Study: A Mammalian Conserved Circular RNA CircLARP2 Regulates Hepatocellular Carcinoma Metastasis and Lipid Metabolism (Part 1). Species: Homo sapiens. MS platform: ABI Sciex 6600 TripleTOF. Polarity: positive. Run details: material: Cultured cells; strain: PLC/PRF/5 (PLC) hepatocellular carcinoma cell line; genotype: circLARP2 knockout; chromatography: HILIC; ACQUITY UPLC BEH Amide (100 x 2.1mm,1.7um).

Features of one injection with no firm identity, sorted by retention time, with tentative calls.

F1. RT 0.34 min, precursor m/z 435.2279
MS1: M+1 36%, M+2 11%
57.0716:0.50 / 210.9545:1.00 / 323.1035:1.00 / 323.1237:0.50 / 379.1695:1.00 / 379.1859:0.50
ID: Best ion formula, uncertain: C26H31N2O4+. Some main peaks are unassigned, so the spectrum may be mixed.

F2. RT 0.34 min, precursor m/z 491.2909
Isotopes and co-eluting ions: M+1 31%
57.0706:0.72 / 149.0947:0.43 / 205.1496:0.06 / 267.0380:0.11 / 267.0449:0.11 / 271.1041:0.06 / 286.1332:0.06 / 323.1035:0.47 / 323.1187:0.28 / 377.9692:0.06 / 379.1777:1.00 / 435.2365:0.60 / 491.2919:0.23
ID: Composition C28H44O5P+; not identified further. This scan alone may not settle the call.

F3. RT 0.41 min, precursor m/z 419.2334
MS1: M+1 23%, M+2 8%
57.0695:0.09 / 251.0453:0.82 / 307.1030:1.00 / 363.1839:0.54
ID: Composition C24H36O4P+; not identified further. May be an in-source fragment.
